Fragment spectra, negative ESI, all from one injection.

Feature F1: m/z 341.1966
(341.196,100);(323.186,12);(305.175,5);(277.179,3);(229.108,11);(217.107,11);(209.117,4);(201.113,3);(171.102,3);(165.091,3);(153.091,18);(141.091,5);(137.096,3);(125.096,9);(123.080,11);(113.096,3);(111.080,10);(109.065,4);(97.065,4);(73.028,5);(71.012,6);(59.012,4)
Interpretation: Ion C18H29O6-, likely [M-H]- of C18H30O6; structure open. Collision energy 27.5.

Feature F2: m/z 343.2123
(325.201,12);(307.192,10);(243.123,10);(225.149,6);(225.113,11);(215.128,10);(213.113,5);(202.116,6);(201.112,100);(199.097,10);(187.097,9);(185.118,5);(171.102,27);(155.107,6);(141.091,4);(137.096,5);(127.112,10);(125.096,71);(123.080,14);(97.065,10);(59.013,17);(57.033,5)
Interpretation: Ion formula C18H31O6-; adduct and structure open. Collision energy 27.5.

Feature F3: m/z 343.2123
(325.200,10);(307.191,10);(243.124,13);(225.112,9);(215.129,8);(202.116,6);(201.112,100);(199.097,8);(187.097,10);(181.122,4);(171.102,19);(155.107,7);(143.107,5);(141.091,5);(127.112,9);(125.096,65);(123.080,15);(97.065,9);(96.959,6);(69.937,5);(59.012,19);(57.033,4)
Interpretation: Ion C18H31O6-, likely [M-H]- of C18H32O6; structure open. Collision energy 27.5.

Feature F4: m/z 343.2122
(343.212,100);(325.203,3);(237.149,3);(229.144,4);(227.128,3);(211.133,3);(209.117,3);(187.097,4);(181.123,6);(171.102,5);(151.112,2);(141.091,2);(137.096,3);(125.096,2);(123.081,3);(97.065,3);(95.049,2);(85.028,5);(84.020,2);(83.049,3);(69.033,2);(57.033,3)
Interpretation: Possibly a dimer of the ion at 171.102. Mass differences fit H2O to 325.203. Collision energy 27.5.

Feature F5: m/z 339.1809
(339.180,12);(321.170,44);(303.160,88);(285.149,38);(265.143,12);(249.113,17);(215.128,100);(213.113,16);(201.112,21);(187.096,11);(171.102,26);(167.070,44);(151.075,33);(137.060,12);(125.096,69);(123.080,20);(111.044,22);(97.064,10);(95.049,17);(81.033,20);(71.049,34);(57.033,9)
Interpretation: Formula candidates: C12H28N4O5P-, score 0.18. Mass differences fit H2O to 321.170, 2 H2O to 303.160, 3 H2O to 285.149. Collision energy 27.5.

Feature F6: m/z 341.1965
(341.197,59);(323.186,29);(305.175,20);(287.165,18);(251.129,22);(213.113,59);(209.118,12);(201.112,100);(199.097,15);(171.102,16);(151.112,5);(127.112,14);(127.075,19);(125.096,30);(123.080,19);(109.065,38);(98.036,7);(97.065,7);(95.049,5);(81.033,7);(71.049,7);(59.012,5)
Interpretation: Mass differences fit H2O to 323.186, 2 H2O to 305.175, 3 H2O to 287.165. Low-mass fragments fit 98.036 C3H4N3O-. Collision energy 27.5.

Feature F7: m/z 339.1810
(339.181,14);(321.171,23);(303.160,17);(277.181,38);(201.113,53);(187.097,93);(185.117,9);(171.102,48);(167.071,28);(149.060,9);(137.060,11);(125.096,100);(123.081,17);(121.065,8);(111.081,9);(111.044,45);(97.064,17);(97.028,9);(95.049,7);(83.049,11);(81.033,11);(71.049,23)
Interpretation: Ion formula C18H27O6-; adduct and structure open. Collision energy 27.5.

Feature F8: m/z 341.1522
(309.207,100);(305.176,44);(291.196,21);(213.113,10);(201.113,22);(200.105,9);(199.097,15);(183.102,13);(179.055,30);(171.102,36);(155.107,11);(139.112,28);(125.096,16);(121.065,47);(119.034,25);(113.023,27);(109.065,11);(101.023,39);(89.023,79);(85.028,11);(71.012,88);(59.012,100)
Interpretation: Mass differences fit HCl to 305.176. Collision energy 27.5.

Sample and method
Species named by the depositors: Hydrangea macrophylla
Instrument: Q Exactive
Project: Reference metabolome of Hydrangea macrophylla, several tissues, redundant spectra removed
